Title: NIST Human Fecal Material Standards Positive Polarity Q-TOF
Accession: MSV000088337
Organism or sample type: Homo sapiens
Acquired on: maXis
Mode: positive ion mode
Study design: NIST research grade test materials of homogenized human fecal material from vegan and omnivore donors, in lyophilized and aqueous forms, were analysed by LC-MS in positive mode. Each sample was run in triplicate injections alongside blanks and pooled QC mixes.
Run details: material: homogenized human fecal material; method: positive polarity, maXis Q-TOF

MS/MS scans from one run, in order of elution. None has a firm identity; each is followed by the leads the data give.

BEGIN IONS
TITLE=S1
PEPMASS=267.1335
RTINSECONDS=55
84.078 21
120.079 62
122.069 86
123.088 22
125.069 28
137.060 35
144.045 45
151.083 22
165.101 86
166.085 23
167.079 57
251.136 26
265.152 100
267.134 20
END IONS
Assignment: Best ion formula, uncertain: C13H19N2O4+. (p = 0.65).
Ranked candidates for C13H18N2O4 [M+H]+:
  H-Thr-Phe-OH, CC(O)C(N)C(=O)NC(Cc1ccccc1)C(=O)O 18%
  other 82%
Annotated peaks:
  m/z 120.079 C8H10N+ loss of C5H9NO4
  m/z 125.069 C6H9N2O+ loss of C7H10O3
  m/z 137.060 C8H9O2+ loss of C5H10N2O2
  m/z 151.083 C8H11N2O+ loss of C5H8O3
  m/z 165.101 C9H13N2O+ loss of C4H6O3
  m/z 166.085 C9H12NO2+ loss of C4H7NO2
  m/z 167.079 C8H11N2O2+ loss of C5H8O2
  m/z 267.134 C13H19N2O4+ (precursor)

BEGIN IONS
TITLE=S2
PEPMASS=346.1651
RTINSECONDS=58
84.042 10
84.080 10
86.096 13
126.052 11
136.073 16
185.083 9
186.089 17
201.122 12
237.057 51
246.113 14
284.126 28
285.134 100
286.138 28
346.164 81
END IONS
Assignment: By mass alone: 86.096 C5H12N+, 84.080 C5H10N+.

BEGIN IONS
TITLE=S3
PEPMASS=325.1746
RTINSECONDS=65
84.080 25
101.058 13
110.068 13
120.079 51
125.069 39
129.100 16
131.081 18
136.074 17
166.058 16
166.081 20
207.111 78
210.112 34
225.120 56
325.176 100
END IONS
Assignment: Tentative formulas, best first: C16H25N2O5+ (score 0.86, explains 86%). The first would be C16H24N2O5 as [M+H]+. If C16H25N2O5+: fragment formulas: 225.120 C11H17N2O3+, 210.112 C11H16NO3+, 207.111 C11H15N2O2+, 136.074 C8H10NO+, 131.081 C5H11N2O2+, 129.100 C6H13N2O+, 125.069 C6H9N2O+, 120.079 C8H10N+, 101.058 C5H9O2+, 84.080 C5H10N+.

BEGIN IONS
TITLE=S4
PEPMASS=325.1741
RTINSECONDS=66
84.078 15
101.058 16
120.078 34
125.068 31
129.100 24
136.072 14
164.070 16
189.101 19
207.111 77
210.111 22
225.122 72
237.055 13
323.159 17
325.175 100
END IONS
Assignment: Tentative formulas, best first: C16H25N2O5+ (score 0.67, explains 83%). The first would be C16H24N2O5 as [M+H]+. If C16H25N2O5+: main product ions: 225.122 C11H17N2O3+, 210.111 C11H16NO3+, 207.111 C11H15N2O2+, 189.101 C11H13N2O+, 164.070 C9H10NO2+, 129.100 C6H13N2O+, 120.078 C8H10N+, 101.058 C5H9O2+, 84.078 C5H10N+.

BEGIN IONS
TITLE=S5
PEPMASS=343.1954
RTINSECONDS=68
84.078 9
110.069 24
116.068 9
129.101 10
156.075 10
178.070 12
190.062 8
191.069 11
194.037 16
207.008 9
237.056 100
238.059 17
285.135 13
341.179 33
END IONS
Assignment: By mass alone: 116.068 C5H10NO2+, 84.078 C5H10N+.

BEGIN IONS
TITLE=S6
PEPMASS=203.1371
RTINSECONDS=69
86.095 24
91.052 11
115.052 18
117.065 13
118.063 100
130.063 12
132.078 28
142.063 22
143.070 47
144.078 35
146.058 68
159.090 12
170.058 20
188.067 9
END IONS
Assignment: [M+H]+ of C9H18N2O3; a weak lead is Ala-Leu, CC(C)CC(NC(=O)C(C)N)C(=O)O or something close to it. (p = 0.55).
Ranked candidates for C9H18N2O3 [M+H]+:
  Ala-Leu, CC(C)CC(NC(=O)C(C)N)C(=O)O 27%
  Ala-Ile, CCC(C)C(NC(=O)C(C)N)C(=O)O 10%
  H-Beta-Ala-Leu-OH, CC(C)CC(NC(=O)CCN)C(=O)O 4%
  other 59%
Annotated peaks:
  m/z 86.095 C5H12N+ loss of C4H7NO3
  m/z 91.052 C7H7+ loss of C2H12N2O3
  m/z 117.065 C4H9N2O2+ loss of C5H10O
  m/z 118.063 C8H8N+ loss of CH11NO3
  m/z 132.078 C9H10N+ loss of H9NO3
  m/z 143.070 C7H11O3+ loss of C2H8N2

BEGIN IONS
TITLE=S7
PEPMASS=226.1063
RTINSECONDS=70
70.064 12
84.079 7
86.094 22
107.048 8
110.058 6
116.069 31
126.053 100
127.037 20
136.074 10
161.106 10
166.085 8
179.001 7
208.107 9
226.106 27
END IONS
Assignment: Ion C11H16NO4+, likely [M+H]+ of C11H15NO4; structure open. (p = 0.80).
Annotated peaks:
  m/z 70.064 C4H8N+ loss of C7H8O4
  m/z 84.079 C5H10N+ loss of C6H6O4
  m/z 86.094 C5H12N+ loss of C6H4O4
  m/z 107.048 C7H7O+ loss of C4H9NO3
  m/z 110.058 C6H8NO+ loss of C5H8O3
  m/z 116.069 C5H10NO2+ loss of C6H6O2
  m/z 126.053 C6H8NO2+ loss of C5H8O2
  m/z 127.037 C6H7O3+ loss of C5H9NO
  m/z 136.074 C8H10NO+ loss of C3H6O3
  m/z 166.085 C9H12NO2+ loss of C2H4O2
  m/z 226.106 C11H16NO4+ (precursor)

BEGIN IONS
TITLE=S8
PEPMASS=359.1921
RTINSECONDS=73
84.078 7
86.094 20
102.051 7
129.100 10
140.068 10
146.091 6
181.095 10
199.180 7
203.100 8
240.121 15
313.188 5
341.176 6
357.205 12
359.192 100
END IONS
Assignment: By mass alone: 86.094 C5H12N+.

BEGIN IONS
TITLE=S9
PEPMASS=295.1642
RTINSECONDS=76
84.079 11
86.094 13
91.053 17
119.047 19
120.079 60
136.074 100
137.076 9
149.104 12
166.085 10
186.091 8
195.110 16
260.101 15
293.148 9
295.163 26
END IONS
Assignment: Likely H-Tyr-Leu-OH, CC(C)CC(NC(=O)C(N)Cc1ccc(O)cc1)C(=O)O or a close isomer (C15H22N2O4, [M+H]+). (p = 0.77).
Annotated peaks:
  m/z 84.079 C5H10N+
  m/z 86.094 C5H12N+
  m/z 91.053 C7H7+
  m/z 119.047 C8H7O+ loss of C7H16N2O3
  m/z 120.079 C8H10N+ loss of C7H13NO4
  m/z 136.074 C8H10NO+ loss of C7H13NO3
  m/z 149.104 C9H13N2+ loss of C6H10O4
  m/z 166.085 C9H12NO2+ loss of C6H11NO2
  m/z 186.091 C12H12NO+ loss of C3H11NO3
  m/z 195.110 C10H15N2O2+ loss of C5H8O2
  m/z 295.163 C15H23N2O4+ (precursor)

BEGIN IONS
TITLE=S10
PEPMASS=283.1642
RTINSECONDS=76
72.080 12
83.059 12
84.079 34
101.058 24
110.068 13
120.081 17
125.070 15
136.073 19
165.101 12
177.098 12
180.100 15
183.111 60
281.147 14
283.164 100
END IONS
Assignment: Best ion formula, uncertain: C14H23N2O4+. This ion alone may not settle the call. (p = 0.73).
Annotated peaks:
  m/z 72.080 C4H10N+
  m/z 83.059 C4H7N2+
  m/z 84.079 C5H10N+ loss of C9H13NO4
  m/z 101.058 C5H9O2+ loss of C9H14N2O2
  m/z 120.081 C8H10N+ loss of C6H13NO4
  m/z 125.070 C6H9N2O+ loss of C8H14O3
  m/z 165.101 C9H13N2O+ loss of C5H10O3
  m/z 180.100 C10H14NO2+ loss of C4H9NO2
  m/z 183.111 C9H15N2O2+ loss of C5H8O2
  m/z 283.164 C14H23N2O4+ (precursor)

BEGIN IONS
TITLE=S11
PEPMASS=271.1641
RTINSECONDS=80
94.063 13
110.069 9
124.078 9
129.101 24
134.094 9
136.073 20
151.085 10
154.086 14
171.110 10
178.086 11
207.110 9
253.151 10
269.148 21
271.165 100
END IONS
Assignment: Neutral losses: H2O to 253.151. Tentative formulas, best first: C13H23N2O4+ (score 0.89, explains 83%). The first would be C13H22N2O4 as [M+H]+. If C13H23N2O4+: main product ions: 253.151 C13H21N2O3+, 207.110 C11H15N2O2+, 178.086 C10H12NO2+, 171.110 C8H15N2O2+, 154.086 C8H12NO2+, 151.085 C8H11N2O+, 136.073 C8H10NO+, 134.094 C9H12N+, 129.101 C6H13N2O+, 94.063 C6H8N+.

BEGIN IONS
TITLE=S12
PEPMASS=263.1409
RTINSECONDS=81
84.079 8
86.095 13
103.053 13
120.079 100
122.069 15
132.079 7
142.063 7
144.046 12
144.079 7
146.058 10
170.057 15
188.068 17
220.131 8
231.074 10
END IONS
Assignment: Best ion formula, uncertain: C14H19N2O3+. This spectrum alone may not be enough to confirm it. (p = 0.61).
Ranked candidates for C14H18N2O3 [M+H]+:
  COc1cc(C=CC(=O)N2CCNCC2)ccc1O 18%
  other 82%
Annotated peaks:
  m/z 84.079 C5H10N+ loss of C9H9NO3
  m/z 86.095 C5H12N+ loss of C9H7NO3
  m/z 103.053 C8H7+ loss of C6H12N2O3
  m/z 120.079 C8H10N+ loss of C6H9NO3
  m/z 132.079 C9H10N+ loss of C5H9NO3
  m/z 142.063 C10H8N+ loss of C4H11NO3
  m/z 144.079 C10H10N+ loss of C4H9NO3
  m/z 146.058 C9H8NO+ loss of C5H11NO2
  m/z 170.057 C11H8NO+ loss of C3H11NO2
  m/z 188.068 C11H10NO2+ loss of C3H9NO
  m/z 220.131 C13H18NO2+ loss of HNCO

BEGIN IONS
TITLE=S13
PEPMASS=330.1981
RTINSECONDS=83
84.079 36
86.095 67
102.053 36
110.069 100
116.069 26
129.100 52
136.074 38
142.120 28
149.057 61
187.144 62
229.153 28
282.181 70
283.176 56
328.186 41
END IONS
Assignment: Ion C15H28N3O5+, likely [M+H]+ of C15H27N3O5; structure open. A better scan would help confirm this. (p = 0.86).
Annotated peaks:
  m/z 84.079 C5H10N+
  m/z 86.095 C5H12N+
  m/z 102.053 C4H8NO2+
  m/z 110.069 C5H8N3+
  m/z 116.069 C5H10NO2+
  m/z 129.100 C6H13N2O+
  m/z 136.074 C8H10NO+ loss of C7H18N2O4
  m/z 142.120 C8H16NO+ loss of C7H12N2O4
  m/z 149.057 C9H9O2+ loss of C6H19N3O3
  m/z 187.144 C9H19N2O2+ loss of C6H9NO3
  m/z 229.153 C11H21N2O3+ loss of C4H7NO2

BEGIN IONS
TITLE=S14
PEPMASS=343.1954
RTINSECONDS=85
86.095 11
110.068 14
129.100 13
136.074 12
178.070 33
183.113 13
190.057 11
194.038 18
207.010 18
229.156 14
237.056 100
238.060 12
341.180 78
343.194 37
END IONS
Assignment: Best ion formula, uncertain: C15H27N4O5+. A better scan would help confirm this.

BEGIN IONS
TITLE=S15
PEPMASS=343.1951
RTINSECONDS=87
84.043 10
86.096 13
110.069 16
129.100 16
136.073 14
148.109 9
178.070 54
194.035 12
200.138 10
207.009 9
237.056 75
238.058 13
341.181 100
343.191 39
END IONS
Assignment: Best ion formula, uncertain: C15H27N4O5+. A better scan would help confirm this.
